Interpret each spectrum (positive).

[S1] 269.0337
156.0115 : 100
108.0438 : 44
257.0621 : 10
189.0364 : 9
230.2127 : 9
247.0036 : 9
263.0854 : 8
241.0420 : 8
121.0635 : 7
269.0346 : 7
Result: Candidate ion formulas, none certain: C9H9N4O4S+, score 0.15. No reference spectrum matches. Retention 131 s.

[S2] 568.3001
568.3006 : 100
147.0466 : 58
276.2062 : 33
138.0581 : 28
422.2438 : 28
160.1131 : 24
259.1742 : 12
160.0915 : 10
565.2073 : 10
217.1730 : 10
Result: Precursor loses C6H10O4 to 422.2438. Small ions: 160.1131 C11H14N+. No formula scored well. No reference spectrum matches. Retention 157 s.

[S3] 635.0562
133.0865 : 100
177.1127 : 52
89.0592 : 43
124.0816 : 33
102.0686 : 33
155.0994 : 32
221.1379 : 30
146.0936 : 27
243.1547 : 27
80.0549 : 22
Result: Small ions: 89.0592 C4H9O2+. Commonly read as 89.0592 (polyethylene glycol unit), though other structures fit. No formula scored well. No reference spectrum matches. Retention 261 s.

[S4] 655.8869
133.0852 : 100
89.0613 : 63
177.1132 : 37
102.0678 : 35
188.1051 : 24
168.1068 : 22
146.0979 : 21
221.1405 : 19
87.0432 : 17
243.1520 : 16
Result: Small ions: 87.0432 C4H7O2+. No formula scored well. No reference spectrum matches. Retention 262 s.

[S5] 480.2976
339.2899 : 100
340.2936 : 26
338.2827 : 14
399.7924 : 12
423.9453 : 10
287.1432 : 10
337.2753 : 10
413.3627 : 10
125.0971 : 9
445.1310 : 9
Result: Small ions: 125.0971 C8H13O+. No formula scored well. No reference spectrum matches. Retention 319 s.

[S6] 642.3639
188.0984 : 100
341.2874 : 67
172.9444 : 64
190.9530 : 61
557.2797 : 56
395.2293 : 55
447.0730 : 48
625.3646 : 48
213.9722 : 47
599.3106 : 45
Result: Ion formula probably C29H57NO12P+. Another ion of the same compound would help confirm this. Much of the strong signal is not assigned to this ion. Retention 347 s.

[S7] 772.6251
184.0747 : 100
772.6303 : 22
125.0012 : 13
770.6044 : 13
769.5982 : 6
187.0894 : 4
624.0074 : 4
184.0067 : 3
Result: C44H87NO7P+; most likely C44H86NO7P as [M+H]+. No structure assigned. Likely class: Glycerophospholipids. Retention 371 s.

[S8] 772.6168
184.0732 : 100 <C5H15NO4P+>
770.6017 : 12
185.0781 : 8
Result: A weak lead: PC O-36:2, C44H86NO7P, [M+H]+. This scan alone may not settle the call. Retention 381 s.

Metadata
Sample origin: Homo sapiens
Instrument: impact
Preparation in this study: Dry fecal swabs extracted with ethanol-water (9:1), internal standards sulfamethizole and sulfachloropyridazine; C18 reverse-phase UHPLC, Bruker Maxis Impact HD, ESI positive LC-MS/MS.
Clinical group: healthy
Material: feces
Method: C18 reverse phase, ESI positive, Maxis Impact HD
Time: day 18
Extract: ethanol-water (9:1)
Title: Malawi Legume Study
Repository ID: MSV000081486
